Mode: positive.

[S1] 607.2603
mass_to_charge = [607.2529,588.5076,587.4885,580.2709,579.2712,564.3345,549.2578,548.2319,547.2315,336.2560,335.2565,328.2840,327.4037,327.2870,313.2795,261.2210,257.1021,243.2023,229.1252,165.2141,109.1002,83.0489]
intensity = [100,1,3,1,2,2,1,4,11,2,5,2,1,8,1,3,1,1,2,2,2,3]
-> Losses from the precursor: C2H4O2 to 547.2315. tR 19.7 min.

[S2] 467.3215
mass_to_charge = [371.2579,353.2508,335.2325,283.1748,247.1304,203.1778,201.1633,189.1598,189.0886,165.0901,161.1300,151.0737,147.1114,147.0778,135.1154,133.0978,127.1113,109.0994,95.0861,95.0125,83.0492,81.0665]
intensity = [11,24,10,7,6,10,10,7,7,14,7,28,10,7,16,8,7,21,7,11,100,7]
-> Fragments with one fitting formula: 147.1114 C6H15N2O2+, 95.0861 C7H11+, 95.0125 C5H3O2+. tR 19.8 min.

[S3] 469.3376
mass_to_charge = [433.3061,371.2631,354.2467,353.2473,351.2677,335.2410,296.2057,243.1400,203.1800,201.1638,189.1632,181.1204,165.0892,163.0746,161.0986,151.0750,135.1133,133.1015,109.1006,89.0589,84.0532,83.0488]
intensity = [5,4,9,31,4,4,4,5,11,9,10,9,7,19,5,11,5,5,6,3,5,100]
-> Ion formula probably C30H45O4+. Estimated probability 0.73. tR 19.9 min.
Annotated peaks: 83.0488 = C5H7O+ | 109.1006 = C8H13+ | 133.1015 = C10H13+ | 151.0750 = C9H11O2+ | 163.0746 = C10H11O2+ | 165.0892 = C10H13O2+ | 181.1204 = C11H17O2+ | 189.1632 = C14H21+ | 201.1638 = C15H21+ | 203.1800 = C15H23+ | 353.2473 = C24H33O2+ | 433.3061 = C30H41O2+ (2 H2O lost)

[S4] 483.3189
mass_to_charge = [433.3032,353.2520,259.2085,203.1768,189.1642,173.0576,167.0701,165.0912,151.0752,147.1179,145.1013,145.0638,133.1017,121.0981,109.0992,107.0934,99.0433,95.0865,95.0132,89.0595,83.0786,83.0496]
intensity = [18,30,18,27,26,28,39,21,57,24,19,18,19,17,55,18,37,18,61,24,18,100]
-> Fragments with one fitting formula: 145.1013 C11H13+, 133.1017 C10H13+, 95.0865 C7H11+, 95.0132 C5H3O2+, 89.0595 C4H9O2+. tR 19.9 min.

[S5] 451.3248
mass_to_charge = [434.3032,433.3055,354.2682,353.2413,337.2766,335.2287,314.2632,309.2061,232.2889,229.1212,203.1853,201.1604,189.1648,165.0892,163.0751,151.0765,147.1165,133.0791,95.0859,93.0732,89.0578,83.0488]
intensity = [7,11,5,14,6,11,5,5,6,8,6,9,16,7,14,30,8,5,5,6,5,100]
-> Ion formula probably C30H43O3+. This ion alone may not settle the call. Estimated probability 0.66. tR 19.9 min.
Annotated peaks: 83.0488 = C5H7O+ | 95.0859 = C7H11+ | 147.1165 = C11H15+ | 151.0765 = C9H11O2+ | 163.0751 = C10H11O2+ | 165.0892 = C10H13O2+ | 189.1648 = C14H21+ | 229.1212 = C15H17O2+ | 433.3055 = C30H41O2+ (H2O lost)

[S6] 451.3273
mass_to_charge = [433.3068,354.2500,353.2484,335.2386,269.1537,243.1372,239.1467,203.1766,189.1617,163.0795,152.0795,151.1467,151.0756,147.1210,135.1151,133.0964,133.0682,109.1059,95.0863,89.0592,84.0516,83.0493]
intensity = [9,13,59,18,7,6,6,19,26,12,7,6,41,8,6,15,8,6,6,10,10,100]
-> Fragments with one fitting formula: 95.0863 C7H11+, 89.0592 C4H9O2+. tR 20.0 min.

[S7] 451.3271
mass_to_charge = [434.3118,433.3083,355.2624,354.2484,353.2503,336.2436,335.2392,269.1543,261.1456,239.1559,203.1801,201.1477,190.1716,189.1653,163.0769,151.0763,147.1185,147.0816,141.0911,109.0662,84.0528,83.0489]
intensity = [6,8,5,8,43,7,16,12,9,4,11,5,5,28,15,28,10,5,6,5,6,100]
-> Ranked ion formulas (unconfirmed): C27H47O3S+ (score 0.31, explains 86%). tR 20.0 min.

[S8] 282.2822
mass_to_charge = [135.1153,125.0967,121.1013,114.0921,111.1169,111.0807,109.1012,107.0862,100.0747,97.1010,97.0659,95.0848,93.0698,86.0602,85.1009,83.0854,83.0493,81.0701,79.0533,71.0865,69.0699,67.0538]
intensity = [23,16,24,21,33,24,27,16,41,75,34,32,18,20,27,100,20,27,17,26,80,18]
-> C18H36NO+; most likely C18H35NO as [M+H]+. No structure assigned. Class: Fatty Acyls. Estimated probability 0.72. tR 20.0 min.
Annotated peaks: 67.0538 = C5H7+ | 69.0699 = C5H9+ | 71.0865 = C5H11+ | 79.0533 = C6H7+ | 81.0701 = C6H9+ | 83.0493 = C5H7O+ | 83.0854 = C6H11+ | 85.1009 = C6H13+ | 86.0602 = C4H8NO+ | 93.0698 = C7H9+ | 95.0848 = C7H11+ | 97.0659 = C6H9O+ | 97.1010 = C7H13+ | 100.0747 = C5H10NO+ | 107.0862 = C8H11+ | 109.1012 = C8H13+ | 111.0807 = C7H11O+ | 111.1169 = C8H15+ | 114.0921 = C6H12NO+ | 121.1013 = C9H13+ | 125.0967 = C8H13O+ | 135.1153 = C10H15+

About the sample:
Listed for the study as a whole: Myoporeae, Eremophila, Bontia daphnoides, Myoporum
Instrument: micrOTOF-Q II
Study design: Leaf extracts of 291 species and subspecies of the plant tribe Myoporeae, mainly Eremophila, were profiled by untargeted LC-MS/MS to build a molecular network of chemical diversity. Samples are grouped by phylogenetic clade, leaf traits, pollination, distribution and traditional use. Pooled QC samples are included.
Material: leaf extract
Data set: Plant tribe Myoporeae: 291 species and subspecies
